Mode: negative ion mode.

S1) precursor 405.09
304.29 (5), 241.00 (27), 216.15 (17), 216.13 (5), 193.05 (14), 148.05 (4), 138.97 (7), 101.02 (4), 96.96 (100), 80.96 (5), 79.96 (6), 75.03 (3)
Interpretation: C16H21O10S-; most likely C16H22O10S as [M-H]-. No structure assigned.

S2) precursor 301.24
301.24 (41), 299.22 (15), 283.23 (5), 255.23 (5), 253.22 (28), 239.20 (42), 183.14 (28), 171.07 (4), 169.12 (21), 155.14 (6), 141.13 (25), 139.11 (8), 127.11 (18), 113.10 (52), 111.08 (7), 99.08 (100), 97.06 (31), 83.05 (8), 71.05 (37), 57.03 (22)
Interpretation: The ion is C17H33O4-.

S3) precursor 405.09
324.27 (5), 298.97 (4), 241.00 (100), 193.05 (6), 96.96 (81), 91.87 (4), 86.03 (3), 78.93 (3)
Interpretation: Best ion formula, uncertain: C16H21O10S-.

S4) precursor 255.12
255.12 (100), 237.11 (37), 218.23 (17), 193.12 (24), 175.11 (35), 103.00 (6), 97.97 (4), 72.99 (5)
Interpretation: The ion is C13H19O5-.

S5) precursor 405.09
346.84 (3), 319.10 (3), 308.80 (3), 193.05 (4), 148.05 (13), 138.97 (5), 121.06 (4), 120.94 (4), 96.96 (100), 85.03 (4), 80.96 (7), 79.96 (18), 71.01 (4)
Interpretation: C16H21O10S-; most likely C16H22O10S as [M-H]-. No structure assigned.

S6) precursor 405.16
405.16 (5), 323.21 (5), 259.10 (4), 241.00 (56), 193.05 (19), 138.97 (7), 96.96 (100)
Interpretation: The ion is C21H25O8-. This scan alone may not settle the call.

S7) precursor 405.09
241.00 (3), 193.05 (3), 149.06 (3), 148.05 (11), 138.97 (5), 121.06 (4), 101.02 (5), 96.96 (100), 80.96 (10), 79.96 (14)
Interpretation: C16H21O10S-; most likely C16H22O10S as [M-H]-. No structure assigned.

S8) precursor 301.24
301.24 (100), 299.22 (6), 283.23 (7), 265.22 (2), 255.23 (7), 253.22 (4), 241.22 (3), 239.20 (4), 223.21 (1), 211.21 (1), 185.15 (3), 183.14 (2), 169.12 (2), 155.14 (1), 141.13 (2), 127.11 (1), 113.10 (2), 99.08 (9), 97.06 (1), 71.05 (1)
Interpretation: The ion is C17H33O4-.

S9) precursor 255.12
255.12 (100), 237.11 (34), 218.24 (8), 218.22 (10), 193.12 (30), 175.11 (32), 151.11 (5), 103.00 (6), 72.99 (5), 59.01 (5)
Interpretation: The ion is C13H19O5-.

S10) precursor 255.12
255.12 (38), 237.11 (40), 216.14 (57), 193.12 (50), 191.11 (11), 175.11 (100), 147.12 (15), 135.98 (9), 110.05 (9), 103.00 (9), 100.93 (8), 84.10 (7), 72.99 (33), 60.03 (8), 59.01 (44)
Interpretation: The ion is C13H19O5-.

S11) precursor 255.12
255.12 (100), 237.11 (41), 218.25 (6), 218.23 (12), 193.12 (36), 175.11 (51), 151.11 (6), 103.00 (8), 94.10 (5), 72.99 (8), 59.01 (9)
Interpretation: The ion is C13H19O5-.

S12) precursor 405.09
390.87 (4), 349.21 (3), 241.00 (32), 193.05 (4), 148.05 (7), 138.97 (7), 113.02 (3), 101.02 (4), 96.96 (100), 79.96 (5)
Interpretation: C16H21O10S-; most likely C16H22O10S as [M-H]-. No structure assigned.

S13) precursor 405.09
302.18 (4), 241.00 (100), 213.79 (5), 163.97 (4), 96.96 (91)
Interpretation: Best ion formula, uncertain: C16H21O10S-.

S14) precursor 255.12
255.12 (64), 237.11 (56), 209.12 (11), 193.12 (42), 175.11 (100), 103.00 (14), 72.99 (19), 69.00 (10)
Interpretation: The ion is C13H19O5-.

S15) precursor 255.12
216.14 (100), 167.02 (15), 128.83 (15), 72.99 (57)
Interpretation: The ion is C13H19O5-. This scan alone may not settle the call.

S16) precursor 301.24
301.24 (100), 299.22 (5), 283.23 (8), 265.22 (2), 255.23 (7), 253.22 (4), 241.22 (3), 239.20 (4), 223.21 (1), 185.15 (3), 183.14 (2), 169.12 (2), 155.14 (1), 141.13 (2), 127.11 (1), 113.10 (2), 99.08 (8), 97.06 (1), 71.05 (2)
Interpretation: The ion is C17H33O4-.
